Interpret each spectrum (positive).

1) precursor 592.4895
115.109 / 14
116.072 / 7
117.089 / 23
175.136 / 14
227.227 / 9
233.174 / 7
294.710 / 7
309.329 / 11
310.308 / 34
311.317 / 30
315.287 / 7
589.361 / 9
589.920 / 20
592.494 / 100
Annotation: Best ion formula, uncertain: C34H67NNaO5+. This ion alone may not settle the call. RT 8.6 min.

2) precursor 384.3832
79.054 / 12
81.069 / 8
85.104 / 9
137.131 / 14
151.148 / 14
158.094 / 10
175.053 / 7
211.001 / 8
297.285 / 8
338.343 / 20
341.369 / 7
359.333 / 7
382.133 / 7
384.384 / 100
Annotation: The ion is C24H50NO2+. RT 8.7 min.

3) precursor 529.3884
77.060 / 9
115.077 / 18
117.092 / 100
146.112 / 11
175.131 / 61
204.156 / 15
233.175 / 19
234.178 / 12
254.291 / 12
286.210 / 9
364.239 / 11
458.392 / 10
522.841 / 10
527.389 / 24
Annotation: Best ion formula, uncertain: C33H53O5+. A better scan would help confirm this. RT 8.7 min.

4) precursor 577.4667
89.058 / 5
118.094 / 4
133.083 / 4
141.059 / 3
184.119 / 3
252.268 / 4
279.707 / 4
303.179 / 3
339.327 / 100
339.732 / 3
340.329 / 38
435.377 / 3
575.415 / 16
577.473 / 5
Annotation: Best ion formula, uncertain: C32H65O8+. RT 8.7 min.
Fragment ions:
- 339.327 C22H43O2+
- 577.473 C32H65O8+ (precursor)
Chance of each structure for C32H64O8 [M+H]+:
- CCCCCCCCCCCCCCCCCC(=O)OCCCCOCCOCCOCCOCCOCCO (0.19)
- CCCCCCCCC=CCCCCCCCCOCCOCCOCCOCCOCCOCCOCCO (0.06)
- something else (0.75)

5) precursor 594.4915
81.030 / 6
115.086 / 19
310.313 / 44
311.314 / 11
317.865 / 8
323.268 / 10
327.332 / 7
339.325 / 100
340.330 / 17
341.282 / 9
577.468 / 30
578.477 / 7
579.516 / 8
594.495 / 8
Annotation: Low-mass fragments fit 115.086 C5H11N2O+. RT 8.7 min.

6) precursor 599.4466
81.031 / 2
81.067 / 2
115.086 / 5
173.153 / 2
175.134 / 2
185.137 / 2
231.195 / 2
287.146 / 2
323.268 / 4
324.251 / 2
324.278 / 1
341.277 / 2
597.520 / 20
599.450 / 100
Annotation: Best ion formula, uncertain: C32H64NaO8+. A better scan would help confirm this. RT 8.7 min.

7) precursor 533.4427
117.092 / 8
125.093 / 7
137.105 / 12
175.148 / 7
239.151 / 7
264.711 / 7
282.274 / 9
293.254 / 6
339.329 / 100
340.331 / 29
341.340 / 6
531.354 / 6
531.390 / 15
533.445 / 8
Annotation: Best ion formula, uncertain: C30H61O7+. A better scan would help confirm this. RT 8.7 min.

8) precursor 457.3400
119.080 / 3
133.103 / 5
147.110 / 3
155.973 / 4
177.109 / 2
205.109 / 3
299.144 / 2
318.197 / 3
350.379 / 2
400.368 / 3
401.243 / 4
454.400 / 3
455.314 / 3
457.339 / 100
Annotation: Best ion formula, uncertain: C28H45N2O3+. A better scan would help confirm this. RT 8.8 min.

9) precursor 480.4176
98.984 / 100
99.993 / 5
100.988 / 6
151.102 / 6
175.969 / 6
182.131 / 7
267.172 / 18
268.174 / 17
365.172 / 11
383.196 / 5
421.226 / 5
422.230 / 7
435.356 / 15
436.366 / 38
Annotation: Likely formula C26H55O4P ([M+NH4]+, ion C26H59NO4P+). Class: Organic phosphoric acids and derivatives. RT 8.9 min.
Fragment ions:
- 98.984 H4O4P+
- 267.172 C12H28O4P+
- 435.356 C24H52O4P+
Chance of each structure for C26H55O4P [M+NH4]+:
- didodecyl ethyl phosphate, CCCCCCCCCCCCOP(=O)(OCC)OCCCCCCCCCCCC (0.30)
- something else (0.70)

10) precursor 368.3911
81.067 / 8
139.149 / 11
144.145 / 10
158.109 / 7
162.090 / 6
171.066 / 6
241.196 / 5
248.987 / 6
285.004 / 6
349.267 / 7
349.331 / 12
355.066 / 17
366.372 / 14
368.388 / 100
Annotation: Best ion formula, uncertain: C24H50NO+. A better scan would help confirm this. RT 9.0 min.

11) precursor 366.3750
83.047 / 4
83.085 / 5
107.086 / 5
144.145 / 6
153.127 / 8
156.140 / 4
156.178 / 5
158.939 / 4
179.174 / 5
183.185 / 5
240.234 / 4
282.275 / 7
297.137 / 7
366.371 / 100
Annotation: The ion is C24H48NO+. A better scan would help confirm this. RT 9.0 min.

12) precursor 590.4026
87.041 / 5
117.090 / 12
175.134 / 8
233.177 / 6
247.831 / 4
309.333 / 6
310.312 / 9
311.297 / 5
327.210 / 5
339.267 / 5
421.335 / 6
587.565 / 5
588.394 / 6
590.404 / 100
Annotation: Best ion formula, uncertain: C32H57NNaO7+. This ion alone may not settle the call. RT 9.0 min.

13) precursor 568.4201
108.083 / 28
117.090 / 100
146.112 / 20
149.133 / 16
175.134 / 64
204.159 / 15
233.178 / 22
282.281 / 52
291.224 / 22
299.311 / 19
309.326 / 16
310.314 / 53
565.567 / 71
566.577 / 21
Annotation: Best ion formula, uncertain: C32H58NO7+. A better scan would help confirm this. RT 9.0 min.

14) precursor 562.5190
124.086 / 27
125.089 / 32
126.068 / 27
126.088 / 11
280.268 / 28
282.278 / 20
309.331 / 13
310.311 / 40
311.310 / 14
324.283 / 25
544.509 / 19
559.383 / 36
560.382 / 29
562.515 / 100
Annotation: Best ion formula, uncertain: C36H68NO3+. RT 9.1 min.

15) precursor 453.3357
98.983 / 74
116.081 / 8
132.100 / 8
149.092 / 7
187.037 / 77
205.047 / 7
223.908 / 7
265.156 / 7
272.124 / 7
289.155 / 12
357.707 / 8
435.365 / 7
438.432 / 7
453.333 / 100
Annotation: The ion is C30H45O3+. A better scan would help confirm this. Some main peaks are unassigned, so the spectrum may be mixed. RT 9.1 min.

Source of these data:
Organism or sample type: Homo sapiens
MS platform: maXis
Study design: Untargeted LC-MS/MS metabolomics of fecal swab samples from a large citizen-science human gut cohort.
Material: feces
Clinical group: unhealthy (not otherwise specified)
Extract: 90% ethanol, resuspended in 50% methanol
Dataset: AmericanGut3K dataset
Keywords: Fecal
Repository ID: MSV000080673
